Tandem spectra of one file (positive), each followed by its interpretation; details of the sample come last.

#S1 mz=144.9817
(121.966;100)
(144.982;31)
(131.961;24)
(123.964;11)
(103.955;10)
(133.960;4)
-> Likely inorganic or metal-containing ion. Confidence 0.80. It comes off at 14.6 min.

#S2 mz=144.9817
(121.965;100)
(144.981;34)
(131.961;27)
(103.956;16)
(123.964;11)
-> Likely inorganic or metal-containing ion. Confidence 0.80. It comes off at 14.6 min.

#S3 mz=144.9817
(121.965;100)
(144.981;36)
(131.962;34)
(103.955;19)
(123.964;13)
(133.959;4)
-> Likely inorganic or metal-containing ion. Confidence 0.80. It comes off at 14.6 min.

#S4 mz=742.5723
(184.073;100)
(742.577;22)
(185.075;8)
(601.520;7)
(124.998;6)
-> Likely formula C42H80NO7P ([M+H]+, ion C42H81NO7P+). A better scan would help confirm this. Confidence 0.82. It comes off at 14.6 min.
Peaks: 742.577 C42H81NO7P+ (precursor); 601.520 C39H69O4+ (loss of C3H12NO3P)

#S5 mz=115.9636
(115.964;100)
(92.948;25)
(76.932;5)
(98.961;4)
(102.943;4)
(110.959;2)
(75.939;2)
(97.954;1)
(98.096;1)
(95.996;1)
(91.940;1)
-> Likely inorganic or metal-containing ion. Confidence 0.80. It comes off at 14.7 min.

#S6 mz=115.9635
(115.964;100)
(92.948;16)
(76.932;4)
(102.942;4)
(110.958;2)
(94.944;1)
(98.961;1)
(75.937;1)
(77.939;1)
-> Likely inorganic or metal-containing ion. Confidence 0.80. It comes off at 14.7 min.

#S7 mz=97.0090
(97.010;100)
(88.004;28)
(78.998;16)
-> Tentative composition C2H3F2O2+. It comes off at 14.7 min.

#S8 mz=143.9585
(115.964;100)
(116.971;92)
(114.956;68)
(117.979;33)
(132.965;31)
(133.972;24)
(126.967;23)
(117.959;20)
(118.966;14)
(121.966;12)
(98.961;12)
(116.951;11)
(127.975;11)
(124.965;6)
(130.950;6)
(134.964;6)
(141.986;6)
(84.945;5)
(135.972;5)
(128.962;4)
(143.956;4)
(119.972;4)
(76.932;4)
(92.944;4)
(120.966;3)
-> Likely inorganic or metal-containing ion. Confidence 0.80. It comes off at 14.7 min.

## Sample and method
Source: Homo sapiens
MS platform: maXis 4G
Preparation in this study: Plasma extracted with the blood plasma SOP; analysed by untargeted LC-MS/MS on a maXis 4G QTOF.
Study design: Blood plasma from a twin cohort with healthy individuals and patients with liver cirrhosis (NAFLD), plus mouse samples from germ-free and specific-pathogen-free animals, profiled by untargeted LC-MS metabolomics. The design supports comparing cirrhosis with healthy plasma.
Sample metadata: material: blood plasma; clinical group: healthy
Title: Nobel twin study blood plasma
Tags: blood, serum, twins, NAFLD, Cirrhosis
MassIVE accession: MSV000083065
